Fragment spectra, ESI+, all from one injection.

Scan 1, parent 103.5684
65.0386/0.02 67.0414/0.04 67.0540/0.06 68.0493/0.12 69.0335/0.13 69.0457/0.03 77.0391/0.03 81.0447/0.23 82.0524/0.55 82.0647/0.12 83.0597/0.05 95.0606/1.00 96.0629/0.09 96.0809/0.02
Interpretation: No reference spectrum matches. Formula: undetermined. tR 2.7 min.

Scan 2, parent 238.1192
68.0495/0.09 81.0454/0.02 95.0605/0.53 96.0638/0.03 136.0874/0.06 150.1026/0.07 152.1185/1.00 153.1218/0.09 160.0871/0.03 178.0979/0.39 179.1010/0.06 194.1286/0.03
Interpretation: Tentative composition C11H16N3O3+. Confidence 0.77. tR 4.7 min.
Assigned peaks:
m/z 68.0495 C4H6N+
m/z 95.0605 C5H7N2+
m/z 136.0874 C7H10N3+
m/z 150.1026 C8H12N3+
m/z 152.1185 C8H14N3+
m/z 178.0979 C9H12N3O+

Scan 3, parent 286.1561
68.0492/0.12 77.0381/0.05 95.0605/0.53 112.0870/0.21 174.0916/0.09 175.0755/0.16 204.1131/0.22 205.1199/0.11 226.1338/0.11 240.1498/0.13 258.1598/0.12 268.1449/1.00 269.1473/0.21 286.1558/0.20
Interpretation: Tentative composition C16H20N3O2+. This scan alone may not settle the call. Confidence 0.74. tR 4.0 min.
Assigned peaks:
m/z 68.0492 C4H6N+
m/z 77.0381 C6H5+
m/z 95.0605 C5H7N2+
m/z 112.0870 C5H10N3+
m/z 174.0916 C11H12NO+
m/z 175.0755 C11H11O2+
m/z 204.1131 C11H14N3O+
m/z 226.1338 C14H16N3+
m/z 240.1498 C15H18N3+
m/z 258.1598 C15H20N3O+
m/z 268.1449 C16H18N3O+
m/z 286.1558 C16H20N3O2+ precursor

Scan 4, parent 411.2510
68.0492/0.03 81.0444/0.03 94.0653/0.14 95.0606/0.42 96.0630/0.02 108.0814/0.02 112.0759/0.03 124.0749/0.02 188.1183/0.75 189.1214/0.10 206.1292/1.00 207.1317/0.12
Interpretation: Tentative composition C22H31N6O2+. Confidence 0.80. tR 2.7 min.
Assigned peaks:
m/z 94.0653 C6H8N+
m/z 95.0606 C5H7N2+
m/z 188.1183 C11H14N3+
m/z 206.1292 C11H16N3O+

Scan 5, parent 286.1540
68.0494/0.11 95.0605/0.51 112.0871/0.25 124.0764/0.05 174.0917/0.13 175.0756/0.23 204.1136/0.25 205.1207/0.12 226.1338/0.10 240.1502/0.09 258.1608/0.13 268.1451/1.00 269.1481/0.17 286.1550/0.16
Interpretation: Tentative composition C16H20N3O2+. This scan alone may not settle the call. Confidence 0.69. tR 4.0 min.
Assigned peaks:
m/z 68.0494 C4H6N+
m/z 95.0605 C5H7N2+
m/z 112.0871 C5H10N3+
m/z 124.0764 C7H10NO+
m/z 174.0917 C11H12NO+
m/z 175.0756 C11H11O2+
m/z 204.1136 C11H14N3O+
m/z 205.1207 C11H15N3O+•
m/z 226.1338 C14H16N3+
m/z 240.1502 C15H18N3+
m/z 258.1608 C15H20N3O+
m/z 268.1451 C16H18N3O+
m/z 286.1550 C16H20N3O2+ precursor

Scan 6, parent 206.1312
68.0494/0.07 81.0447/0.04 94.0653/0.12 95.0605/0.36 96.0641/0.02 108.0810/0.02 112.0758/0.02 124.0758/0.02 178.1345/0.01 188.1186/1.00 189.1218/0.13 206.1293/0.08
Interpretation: C11H16N3O+; most likely C11H15N3O as [M+H]+. No structure assigned. Confidence 0.86. tR 2.8 min.
Assigned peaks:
m/z 68.0494 C4H6N+
m/z 81.0447 C4H5N2+
m/z 94.0653 C6H8N+
m/z 95.0605 C5H7N2+
m/z 188.1186 C11H14N3+
m/z 206.1293 C11H16N3O+ precursor

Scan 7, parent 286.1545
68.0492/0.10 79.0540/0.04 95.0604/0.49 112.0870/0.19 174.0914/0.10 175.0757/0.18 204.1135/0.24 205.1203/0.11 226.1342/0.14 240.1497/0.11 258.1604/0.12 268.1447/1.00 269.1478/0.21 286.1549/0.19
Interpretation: Tentative composition C16H20N3O2+. This scan alone may not settle the call. Confidence 0.71. tR 4.4 min.
Assigned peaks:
m/z 68.0492 C4H6N+
m/z 95.0604 C5H7N2+
m/z 112.0870 C5H10N3+
m/z 174.0914 C11H12NO+
m/z 175.0757 C11H11O2+
m/z 204.1135 C11H14N3O+
m/z 205.1203 C11H15N3O+•
m/z 226.1342 C14H16N3+
m/z 240.1497 C15H18N3+
m/z 258.1604 C15H20N3O+
m/z 268.1447 C16H18N3O+
m/z 286.1549 C16H20N3O2+ precursor

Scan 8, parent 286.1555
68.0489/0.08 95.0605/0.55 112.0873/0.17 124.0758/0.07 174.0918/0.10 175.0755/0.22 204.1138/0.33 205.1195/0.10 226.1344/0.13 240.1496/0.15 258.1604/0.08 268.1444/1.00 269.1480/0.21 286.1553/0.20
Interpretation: C16H20N3O2+; most likely C16H19N3O2 as [M+H]+. No structure assigned. This scan alone may not settle the call. Confidence 0.70. tR 3.9 min.
Assigned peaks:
m/z 68.0489 C4H6N+
m/z 95.0605 C5H7N2+
m/z 112.0873 C5H10N3+
m/z 124.0758 C7H10NO+
m/z 174.0918 C11H12NO+
m/z 175.0755 C11H11O2+
m/z 204.1138 C11H14N3O+
m/z 226.1344 C14H16N3+
m/z 240.1496 C15H18N3+
m/z 258.1604 C15H20N3O+
m/z 268.1444 C16H18N3O+
m/z 286.1553 C16H20N3O2+ precursor

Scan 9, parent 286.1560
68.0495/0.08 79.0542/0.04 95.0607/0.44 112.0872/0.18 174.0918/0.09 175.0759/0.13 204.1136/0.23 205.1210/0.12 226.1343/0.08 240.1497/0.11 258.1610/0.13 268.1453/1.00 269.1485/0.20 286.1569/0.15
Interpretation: Tentative composition C16H20N3O2+. This scan alone may not settle the call. Confidence 0.69. tR 4.4 min.
Assigned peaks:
m/z 68.0495 C4H6N+
m/z 79.0542 C6H7+
m/z 95.0607 C5H7N2+
m/z 112.0872 C5H10N3+
m/z 174.0918 C11H12NO+
m/z 175.0759 C11H11O2+
m/z 204.1136 C11H14N3O+
m/z 205.1210 C11H15N3O+•
m/z 226.1343 C14H16N3+
m/z 240.1497 C15H18N3+
m/z 258.1610 C15H20N3O+
m/z 268.1453 C16H18N3O+
m/z 286.1569 C16H20N3O2+ precursor

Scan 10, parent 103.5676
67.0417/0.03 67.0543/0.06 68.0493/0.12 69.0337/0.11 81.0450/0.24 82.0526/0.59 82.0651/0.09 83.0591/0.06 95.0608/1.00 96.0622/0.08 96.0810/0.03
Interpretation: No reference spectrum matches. Formula: undetermined. tR 2.7 min.

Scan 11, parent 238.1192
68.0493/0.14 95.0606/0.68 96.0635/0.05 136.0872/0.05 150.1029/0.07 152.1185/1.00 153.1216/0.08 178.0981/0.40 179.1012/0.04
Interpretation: Tentative composition C11H16N3O3+. Confidence 0.77. tR 4.7 min.
Assigned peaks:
m/z 68.0493 C4H6N+
m/z 95.0606 C5H7N2+
m/z 136.0872 C7H10N3+
m/z 150.1029 C8H12N3+
m/z 152.1185 C8H14N3+
m/z 178.0981 C9H12N3O+

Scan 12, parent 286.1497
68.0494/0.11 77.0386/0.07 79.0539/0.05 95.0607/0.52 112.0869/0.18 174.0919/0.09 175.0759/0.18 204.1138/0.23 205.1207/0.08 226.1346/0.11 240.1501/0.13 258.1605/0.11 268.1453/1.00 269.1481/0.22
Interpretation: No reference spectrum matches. Formula: undetermined. By mass alone: 112.0869 C5H10N3+, 95.0607 C5H7N2+, 79.0539 C6H7+, 77.0386 C6H5+, 68.0494 C4H6N+. tR 4.2 min.

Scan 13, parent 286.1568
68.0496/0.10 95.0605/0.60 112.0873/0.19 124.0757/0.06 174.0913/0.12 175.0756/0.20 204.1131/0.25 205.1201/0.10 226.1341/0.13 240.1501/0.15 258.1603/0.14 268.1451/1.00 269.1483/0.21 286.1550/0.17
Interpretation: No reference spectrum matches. Formula: undetermined. Mass differences fit H2O to 268.1451. By mass alone: 124.0757 C7H10NO+, 112.0873 C5H10N3+, 95.0605 C5H7N2+, 68.0496 C4H6N+. tR 4.3 min.

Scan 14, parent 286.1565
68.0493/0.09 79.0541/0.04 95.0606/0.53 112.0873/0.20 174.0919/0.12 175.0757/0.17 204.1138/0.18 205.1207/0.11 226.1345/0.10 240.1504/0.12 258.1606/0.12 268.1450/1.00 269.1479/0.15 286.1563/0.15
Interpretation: Tentative composition C16H20N3O2+. This scan alone may not settle the call. Confidence 0.65. tR 4.3 min.
Assigned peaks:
m/z 68.0493 C4H6N+
m/z 95.0606 C5H7N2+
m/z 112.0873 C5H10N3+
m/z 174.0919 C11H12NO+
m/z 175.0757 C11H11O2+
m/z 204.1138 C11H14N3O+
m/z 205.1207 C11H15N3O+•
m/z 226.1345 C14H16N3+
m/z 240.1504 C15H18N3+
m/z 258.1606 C15H20N3O+
m/z 268.1450 C16H18N3O+
m/z 286.1563 C16H20N3O2+ precursor

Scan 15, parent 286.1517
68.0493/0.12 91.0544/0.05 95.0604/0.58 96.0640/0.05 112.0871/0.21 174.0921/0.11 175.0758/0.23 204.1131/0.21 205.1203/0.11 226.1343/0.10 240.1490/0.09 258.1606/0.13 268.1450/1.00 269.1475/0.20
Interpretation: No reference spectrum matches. Formula: undetermined. By mass alone: 112.0871 C5H10N3+, 95.0604 C5H7N2+, 68.0493 C4H6N+. tR 4.2 min.

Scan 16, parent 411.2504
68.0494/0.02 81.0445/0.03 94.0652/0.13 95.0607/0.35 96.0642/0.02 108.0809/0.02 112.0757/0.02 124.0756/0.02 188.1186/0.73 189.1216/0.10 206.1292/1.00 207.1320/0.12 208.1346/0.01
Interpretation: Tentative composition C22H31N6O2+. Confidence 0.80. tR 2.7 min.
Assigned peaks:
m/z 94.0652 C6H8N+
m/z 95.0607 C5H7N2+
m/z 188.1186 C11H14N3+
m/z 206.1292 C11H16N3O+

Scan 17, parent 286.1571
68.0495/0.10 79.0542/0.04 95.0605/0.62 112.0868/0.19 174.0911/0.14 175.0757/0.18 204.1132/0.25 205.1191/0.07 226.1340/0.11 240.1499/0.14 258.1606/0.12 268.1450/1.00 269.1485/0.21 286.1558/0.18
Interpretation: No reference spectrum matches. Formula: undetermined. By mass alone: 112.0868 C5H10N3+, 95.0605 C5H7N2+, 68.0495 C4H6N+. tR 4.3 min.

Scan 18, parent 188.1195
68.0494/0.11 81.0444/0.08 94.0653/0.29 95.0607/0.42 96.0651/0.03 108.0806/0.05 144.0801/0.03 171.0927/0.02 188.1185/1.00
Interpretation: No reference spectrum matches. Formula: undetermined. By mass alone: 108.0806 C7H10N+, 95.0607 C5H7N2+, 94.0653 C6H8N+, 81.0444 C4H5N2+, 68.0494 C4H6N+. tR 2.8 min.

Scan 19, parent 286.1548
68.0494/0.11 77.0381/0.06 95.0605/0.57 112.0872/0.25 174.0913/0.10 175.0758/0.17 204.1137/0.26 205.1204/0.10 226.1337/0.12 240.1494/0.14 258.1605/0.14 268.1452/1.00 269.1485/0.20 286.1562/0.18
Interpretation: C16H20N3O2+; most likely C16H19N3O2 as [M+H]+. No structure assigned. This scan alone may not settle the call. Confidence 0.71. tR 4.0 min.
Assigned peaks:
m/z 68.0494 C4H6N+
m/z 77.0381 C6H5+
m/z 95.0605 C5H7N2+
m/z 112.0872 C5H10N3+
m/z 174.0913 C11H12NO+
m/z 175.0758 C11H11O2+
m/z 204.1137 C11H14N3O+
m/z 205.1204 C11H15N3O+•
m/z 226.1337 C14H16N3+
m/z 240.1494 C15H18N3+
m/z 258.1605 C15H20N3O+
m/z 268.1452 C16H18N3O+
m/z 286.1562 C16H20N3O2+ precursor

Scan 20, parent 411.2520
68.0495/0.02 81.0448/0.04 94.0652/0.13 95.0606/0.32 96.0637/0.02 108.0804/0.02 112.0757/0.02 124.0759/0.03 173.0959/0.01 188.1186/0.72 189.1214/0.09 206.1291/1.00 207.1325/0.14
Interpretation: Tentative composition C22H31N6O2+. Confidence 0.80. tR 2.7 min.
Assigned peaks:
m/z 94.0652 C6H8N+
m/z 95.0606 C5H7N2+
m/z 188.1186 C11H14N3+
m/z 206.1291 C11H16N3O+

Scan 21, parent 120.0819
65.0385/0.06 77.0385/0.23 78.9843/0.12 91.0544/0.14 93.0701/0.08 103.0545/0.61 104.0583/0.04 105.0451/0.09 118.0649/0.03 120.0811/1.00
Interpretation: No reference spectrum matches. Formula: undetermined. Mass differences fit NH3 to 103.0545, HCN to 93.0701. By mass alone: 118.0649 C8H8N+, 103.0545 C8H7+, 93.0701 C7H9+, 91.0544 C7H7+, 77.0385 C6H5+, 65.0385 C5H5+. Possible markers: 91.0544 (benzyl or tropylium). tR 3.2 min.

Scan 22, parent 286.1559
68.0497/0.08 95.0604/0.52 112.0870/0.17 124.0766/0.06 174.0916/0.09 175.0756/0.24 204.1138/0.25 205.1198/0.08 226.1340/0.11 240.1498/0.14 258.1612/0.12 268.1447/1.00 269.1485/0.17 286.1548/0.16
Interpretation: Tentative composition C16H20N3O2+. This scan alone may not settle the call. Confidence 0.70. tR 3.9 min.
Assigned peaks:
m/z 68.0497 C4H6N+
m/z 95.0604 C5H7N2+
m/z 112.0870 C5H10N3+
m/z 124.0766 C7H10NO+
m/z 174.0916 C11H12NO+
m/z 175.0756 C11H11O2+
m/z 204.1138 C11H14N3O+
m/z 226.1340 C14H16N3+
m/z 240.1498 C15H18N3+
m/z 258.1612 C15H20N3O+
m/z 268.1447 C16H18N3O+
m/z 286.1548 C16H20N3O2+ precursor

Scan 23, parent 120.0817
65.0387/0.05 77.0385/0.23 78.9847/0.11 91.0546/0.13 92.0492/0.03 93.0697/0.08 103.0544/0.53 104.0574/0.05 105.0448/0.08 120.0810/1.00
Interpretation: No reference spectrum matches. Formula: undetermined. Mass differences fit NH3 to 103.0544, HCN to 93.0697. By mass alone: 103.0544 C8H7+, 93.0697 C7H9+, 92.0492 C6H6N+, 91.0546 C7H7+, 77.0385 C6H5+, 65.0387 C5H5+. Possible markers: 91.0546 (benzyl or tropylium). tR 3.2 min.

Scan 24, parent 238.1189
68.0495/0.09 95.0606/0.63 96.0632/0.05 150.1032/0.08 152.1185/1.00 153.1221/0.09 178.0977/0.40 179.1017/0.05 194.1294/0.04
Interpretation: Tentative composition C11H16N3O3+. Confidence 0.77. tR 4.6 min.
Assigned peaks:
m/z 68.0495 C4H6N+
m/z 95.0606 C5H7N2+
m/z 150.1032 C8H12N3+
m/z 152.1185 C8H14N3+
m/z 178.0977 C9H12N3O+
m/z 194.1294 C10H16N3O+

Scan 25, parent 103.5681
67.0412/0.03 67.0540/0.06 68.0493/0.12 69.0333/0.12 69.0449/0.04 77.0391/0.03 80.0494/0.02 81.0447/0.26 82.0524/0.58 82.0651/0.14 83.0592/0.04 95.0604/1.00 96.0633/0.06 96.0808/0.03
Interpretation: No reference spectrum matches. Formula: undetermined. tR 2.7 min.

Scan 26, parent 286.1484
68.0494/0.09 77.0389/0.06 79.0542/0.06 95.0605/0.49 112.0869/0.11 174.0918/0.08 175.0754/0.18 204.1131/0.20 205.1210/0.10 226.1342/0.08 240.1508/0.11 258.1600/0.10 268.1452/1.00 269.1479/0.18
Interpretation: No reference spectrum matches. Formula: undetermined. By mass alone: 112.0869 C5H10N3+, 79.0542 C6H7+, 77.0389 C6H5+, 68.0494 C4H6N+. tR 4.2 min.

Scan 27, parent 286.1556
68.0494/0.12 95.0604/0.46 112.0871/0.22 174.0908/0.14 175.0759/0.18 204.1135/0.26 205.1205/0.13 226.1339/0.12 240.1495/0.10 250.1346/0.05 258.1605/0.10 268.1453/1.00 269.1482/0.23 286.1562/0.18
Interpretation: Tentative composition C16H20N3O2+. This scan alone may not settle the call. Confidence 0.75. tR 3.9 min.
Assigned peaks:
m/z 68.0494 C4H6N+
m/z 95.0604 C5H7N2+
m/z 112.0871 C5H10N3+
m/z 174.0908 C11H12NO+
m/z 175.0759 C11H11O2+
m/z 204.1135 C11H14N3O+
m/z 205.1205 C11H15N3O+•
m/z 226.1339 C14H16N3+
m/z 240.1495 C15H18N3+
m/z 250.1346 C16H16N3+
m/z 258.1605 C15H20N3O+
m/z 268.1453 C16H18N3O+
m/z 286.1562 C16H20N3O2+ precursor

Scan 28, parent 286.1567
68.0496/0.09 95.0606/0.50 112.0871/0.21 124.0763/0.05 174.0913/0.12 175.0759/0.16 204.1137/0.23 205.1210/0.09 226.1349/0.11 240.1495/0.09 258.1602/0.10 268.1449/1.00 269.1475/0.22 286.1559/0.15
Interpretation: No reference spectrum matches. Formula: undetermined. Mass differences fit C2H4O2 to 226.1349. By mass alone: 124.0763 C7H10NO+, 112.0871 C5H10N3+, 95.0606 C5H7N2+, 68.0496 C4H6N+. tR 4.3 min.

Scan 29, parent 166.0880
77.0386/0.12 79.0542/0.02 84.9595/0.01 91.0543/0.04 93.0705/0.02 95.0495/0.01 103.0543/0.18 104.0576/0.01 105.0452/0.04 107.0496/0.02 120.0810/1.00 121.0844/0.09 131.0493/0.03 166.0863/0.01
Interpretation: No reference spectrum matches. Formula: undetermined. By mass alone: 120.0810 C8H10N+, 103.0543 C8H7+, 77.0386 C6H5+. Possible markers: 120.0810 (phenylalanine immonium). tR 3.2 min.

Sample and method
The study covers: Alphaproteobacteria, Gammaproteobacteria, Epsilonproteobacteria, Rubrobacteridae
Mass spectrometer: maXis
Preparation in this study: Cultures (100 mL, mostly ASW/HD 1:10) grown 3-5 days; biomass extracted with acetone, reconstituted in acetonitrile; UPLC C18 column, positive ESI, Bruker maXis HD QToF, data-dependent MS/MS.
Extract: acetone extract of biomass
Method: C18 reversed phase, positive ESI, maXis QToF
Material: bacterial cells
Study: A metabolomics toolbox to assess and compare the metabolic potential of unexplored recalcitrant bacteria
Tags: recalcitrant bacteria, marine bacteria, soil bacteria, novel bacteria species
